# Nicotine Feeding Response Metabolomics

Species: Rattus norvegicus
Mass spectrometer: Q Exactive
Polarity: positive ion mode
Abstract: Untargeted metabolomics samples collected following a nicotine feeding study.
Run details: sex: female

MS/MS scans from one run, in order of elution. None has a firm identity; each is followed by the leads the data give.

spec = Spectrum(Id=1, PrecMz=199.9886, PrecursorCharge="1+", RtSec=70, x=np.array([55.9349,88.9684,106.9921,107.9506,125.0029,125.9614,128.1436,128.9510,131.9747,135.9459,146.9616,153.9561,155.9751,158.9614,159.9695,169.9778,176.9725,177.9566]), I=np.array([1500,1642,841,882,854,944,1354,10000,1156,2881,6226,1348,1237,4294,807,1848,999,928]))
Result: Likely inorganic or metal-containing ion.

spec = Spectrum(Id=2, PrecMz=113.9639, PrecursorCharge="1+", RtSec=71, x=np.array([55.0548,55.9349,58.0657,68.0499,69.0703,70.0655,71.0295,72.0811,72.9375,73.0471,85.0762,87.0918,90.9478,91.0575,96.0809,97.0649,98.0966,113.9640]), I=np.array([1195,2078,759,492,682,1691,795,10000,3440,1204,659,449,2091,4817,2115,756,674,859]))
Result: Reads as iron adduct ion (FeC2H4NO+). This scan alone may not settle the call.

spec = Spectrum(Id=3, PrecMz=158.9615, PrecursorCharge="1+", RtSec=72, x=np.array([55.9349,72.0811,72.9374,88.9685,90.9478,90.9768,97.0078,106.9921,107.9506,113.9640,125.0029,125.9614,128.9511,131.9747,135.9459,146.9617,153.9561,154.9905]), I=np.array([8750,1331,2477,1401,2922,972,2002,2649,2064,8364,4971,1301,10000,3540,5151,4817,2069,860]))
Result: Likely inorganic or metal-containing ion.

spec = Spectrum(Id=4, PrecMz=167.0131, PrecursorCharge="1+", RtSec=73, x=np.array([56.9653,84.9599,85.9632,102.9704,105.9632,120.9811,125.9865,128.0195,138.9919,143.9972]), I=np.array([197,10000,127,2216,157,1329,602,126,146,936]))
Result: Likely inorganic or metal-containing ion.

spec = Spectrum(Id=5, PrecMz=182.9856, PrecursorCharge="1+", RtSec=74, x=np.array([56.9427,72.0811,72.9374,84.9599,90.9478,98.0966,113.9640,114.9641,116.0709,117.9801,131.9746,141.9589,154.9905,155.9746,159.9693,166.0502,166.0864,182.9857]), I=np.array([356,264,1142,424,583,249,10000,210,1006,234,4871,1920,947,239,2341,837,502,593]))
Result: Likely inorganic or metal-containing ion.

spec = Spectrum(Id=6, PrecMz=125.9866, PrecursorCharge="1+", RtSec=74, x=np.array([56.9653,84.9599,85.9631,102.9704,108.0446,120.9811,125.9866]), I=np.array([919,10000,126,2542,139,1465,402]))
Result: Reads as calcium adduct ion (CaC3H4NO2+).

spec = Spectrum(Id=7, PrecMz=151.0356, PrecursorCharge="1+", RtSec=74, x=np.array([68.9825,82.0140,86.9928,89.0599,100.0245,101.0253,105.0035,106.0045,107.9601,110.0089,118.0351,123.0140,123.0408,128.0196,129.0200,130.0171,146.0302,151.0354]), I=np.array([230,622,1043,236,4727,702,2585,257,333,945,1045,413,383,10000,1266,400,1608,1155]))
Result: Reads as magnesium adduct ion (MgC5H7N2O2+).

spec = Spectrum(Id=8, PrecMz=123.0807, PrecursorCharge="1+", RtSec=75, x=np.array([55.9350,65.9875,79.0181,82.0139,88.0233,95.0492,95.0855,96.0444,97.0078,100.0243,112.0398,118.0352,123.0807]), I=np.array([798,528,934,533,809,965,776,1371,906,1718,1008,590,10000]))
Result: C8H11O+; most likely C8H10O as [M+H]+. No structure assigned.

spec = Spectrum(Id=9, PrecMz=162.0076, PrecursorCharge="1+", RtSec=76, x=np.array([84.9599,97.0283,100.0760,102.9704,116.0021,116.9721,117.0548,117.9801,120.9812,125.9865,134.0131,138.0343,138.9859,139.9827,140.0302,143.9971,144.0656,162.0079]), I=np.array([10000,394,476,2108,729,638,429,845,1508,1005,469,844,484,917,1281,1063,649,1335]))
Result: Likely inorganic or metal-containing ion.

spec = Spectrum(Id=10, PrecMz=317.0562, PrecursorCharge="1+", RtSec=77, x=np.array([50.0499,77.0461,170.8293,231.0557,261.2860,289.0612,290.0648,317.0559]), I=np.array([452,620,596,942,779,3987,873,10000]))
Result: Mass differences fit CO to 289.0612, C3H2O3 to 231.0557.

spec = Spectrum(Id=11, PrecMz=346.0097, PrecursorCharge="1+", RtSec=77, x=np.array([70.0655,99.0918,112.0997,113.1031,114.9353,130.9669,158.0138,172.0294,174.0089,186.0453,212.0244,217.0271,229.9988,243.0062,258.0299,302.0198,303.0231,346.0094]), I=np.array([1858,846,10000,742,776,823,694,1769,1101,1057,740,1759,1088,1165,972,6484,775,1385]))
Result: Mass differences fit CO2 to 302.0198. Fragments with one fitting formula: 99.0918 C5H11N2+, 70.0655 C4H8N+. Possible markers: 70.0655 (proline immonium).

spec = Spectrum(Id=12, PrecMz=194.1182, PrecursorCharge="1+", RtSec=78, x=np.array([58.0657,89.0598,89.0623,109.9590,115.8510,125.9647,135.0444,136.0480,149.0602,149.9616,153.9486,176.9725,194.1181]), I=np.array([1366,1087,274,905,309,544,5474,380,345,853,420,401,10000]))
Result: Ion formula probably C11H16NO2+.
Possible structures for C11H16NO2 [M]+ (probability): (3-carboxyphenyl)methyl-trimethylazanium, C[N+](C)(C)Cc1cccc(C(=O)O)c1, p=47%; (4-carboxyphenyl)methyl-trimethylazanium, C[N+](C)(C)Cc1ccc(C(=O)O)cc1, p=5%; something else, p=48%
Peaks: 194.1181 = precursor; 149.0602 = C9H9O2+; 135.0444 = C8H7O2+; 58.0657 = C3H8N+

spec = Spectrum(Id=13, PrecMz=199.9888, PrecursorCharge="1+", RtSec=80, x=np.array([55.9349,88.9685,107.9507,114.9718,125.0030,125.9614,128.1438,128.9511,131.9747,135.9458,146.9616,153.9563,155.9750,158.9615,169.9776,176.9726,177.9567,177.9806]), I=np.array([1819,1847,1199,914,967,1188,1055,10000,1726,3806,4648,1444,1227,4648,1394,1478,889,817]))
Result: Likely inorganic or metal-containing ion.

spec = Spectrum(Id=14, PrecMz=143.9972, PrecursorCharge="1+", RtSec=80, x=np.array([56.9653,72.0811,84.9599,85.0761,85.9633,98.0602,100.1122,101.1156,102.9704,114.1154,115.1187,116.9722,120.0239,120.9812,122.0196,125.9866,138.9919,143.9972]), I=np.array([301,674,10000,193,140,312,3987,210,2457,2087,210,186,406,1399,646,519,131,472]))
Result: Likely inorganic or metal-containing ion. This scan alone may not settle the call.

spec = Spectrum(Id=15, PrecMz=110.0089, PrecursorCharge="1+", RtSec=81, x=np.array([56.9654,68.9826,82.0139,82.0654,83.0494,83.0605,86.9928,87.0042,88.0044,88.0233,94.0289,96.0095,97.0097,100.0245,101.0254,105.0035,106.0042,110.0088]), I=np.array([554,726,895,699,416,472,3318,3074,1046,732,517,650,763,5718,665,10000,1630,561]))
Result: Reads as magnesium adduct ion (MgC3H4NO2+).
